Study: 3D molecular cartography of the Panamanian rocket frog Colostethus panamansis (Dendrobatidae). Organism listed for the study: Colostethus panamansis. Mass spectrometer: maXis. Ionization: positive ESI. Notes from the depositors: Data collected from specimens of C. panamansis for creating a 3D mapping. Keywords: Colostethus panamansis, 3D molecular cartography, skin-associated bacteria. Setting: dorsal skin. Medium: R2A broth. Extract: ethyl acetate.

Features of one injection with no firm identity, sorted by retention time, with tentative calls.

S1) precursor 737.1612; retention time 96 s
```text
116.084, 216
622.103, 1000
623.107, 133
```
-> Tentative formulas, best first: C25H37O25+ 0.29. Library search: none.

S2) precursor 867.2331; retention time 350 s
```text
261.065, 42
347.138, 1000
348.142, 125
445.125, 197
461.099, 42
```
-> Ion formula probably C40H44NaO20+.
Peak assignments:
  347.138 C24H20NaO+

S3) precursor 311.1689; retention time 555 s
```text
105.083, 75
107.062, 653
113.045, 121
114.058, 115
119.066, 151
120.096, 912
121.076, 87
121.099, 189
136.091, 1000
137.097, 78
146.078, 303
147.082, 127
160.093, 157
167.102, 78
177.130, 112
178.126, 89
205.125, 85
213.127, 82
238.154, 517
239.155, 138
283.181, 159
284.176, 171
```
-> No formula scored well. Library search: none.

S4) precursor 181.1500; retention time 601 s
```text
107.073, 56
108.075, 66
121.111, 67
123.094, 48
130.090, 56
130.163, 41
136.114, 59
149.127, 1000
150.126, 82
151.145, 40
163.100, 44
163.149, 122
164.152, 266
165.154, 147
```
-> No formula scored well. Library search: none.

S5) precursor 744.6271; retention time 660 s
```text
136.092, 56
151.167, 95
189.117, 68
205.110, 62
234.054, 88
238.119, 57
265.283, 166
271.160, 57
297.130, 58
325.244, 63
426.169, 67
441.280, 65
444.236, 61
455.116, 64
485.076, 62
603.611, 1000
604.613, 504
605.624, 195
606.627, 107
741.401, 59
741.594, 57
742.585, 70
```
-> Precursor loses C2H8NO4P to 603.611. Tentative formulas, best first: C43H87NO6P+ 0.30. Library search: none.

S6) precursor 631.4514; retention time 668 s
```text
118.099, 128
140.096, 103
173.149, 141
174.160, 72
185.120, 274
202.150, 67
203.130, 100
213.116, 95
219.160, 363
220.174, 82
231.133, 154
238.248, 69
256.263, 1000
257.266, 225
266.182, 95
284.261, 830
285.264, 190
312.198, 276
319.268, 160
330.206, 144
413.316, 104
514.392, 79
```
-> Fragments with one fitting formula: 174.160 C8H20N3O+, 118.099 C4H12N3O+. No formula scored well. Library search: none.

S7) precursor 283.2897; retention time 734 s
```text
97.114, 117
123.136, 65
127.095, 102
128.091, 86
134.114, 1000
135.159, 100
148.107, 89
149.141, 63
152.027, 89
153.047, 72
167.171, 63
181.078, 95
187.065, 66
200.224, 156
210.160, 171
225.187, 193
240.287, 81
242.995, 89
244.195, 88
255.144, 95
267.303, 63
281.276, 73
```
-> No formula scored well. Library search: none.

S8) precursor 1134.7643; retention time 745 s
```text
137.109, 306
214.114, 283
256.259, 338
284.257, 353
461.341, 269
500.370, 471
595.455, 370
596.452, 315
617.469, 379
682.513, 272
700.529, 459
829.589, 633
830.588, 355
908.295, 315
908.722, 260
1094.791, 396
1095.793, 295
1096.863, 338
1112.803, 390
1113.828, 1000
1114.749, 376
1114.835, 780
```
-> Precursor loses HF to 1114.749. Fragments with one fitting formula: 137.109 C8H13N2+. No formula scored well. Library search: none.

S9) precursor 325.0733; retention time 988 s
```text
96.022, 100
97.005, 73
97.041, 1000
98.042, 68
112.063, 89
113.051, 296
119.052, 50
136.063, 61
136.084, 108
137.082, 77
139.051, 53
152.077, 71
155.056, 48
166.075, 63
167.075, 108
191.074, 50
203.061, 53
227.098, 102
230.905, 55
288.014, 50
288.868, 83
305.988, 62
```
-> Precursor loses H3PO4 to 227.098. Fragments with one fitting formula: 97.041 C4H5N2O+. No formula scored well. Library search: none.

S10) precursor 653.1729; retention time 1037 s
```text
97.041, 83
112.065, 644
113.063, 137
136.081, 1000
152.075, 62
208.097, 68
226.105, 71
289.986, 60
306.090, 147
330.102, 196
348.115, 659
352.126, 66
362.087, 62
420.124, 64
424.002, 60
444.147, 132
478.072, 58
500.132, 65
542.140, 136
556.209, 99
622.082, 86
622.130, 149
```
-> Precursor loses CH5N to 622.130. Fragments with one fitting formula: 97.041 C4H5N2O+. No formula scored well. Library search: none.

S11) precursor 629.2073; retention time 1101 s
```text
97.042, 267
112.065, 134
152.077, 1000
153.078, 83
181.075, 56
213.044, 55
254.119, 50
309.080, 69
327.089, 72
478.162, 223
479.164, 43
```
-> Tentative formulas, best first: C22H38N4O15P+ 0.14. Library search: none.

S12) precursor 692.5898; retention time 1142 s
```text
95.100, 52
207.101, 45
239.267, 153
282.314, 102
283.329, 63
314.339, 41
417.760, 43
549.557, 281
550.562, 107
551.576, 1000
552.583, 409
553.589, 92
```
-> Precursor loses C2H8NO4P to 551.576. Tentative formulas, best first: C42H78NO6+ 0.10. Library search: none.
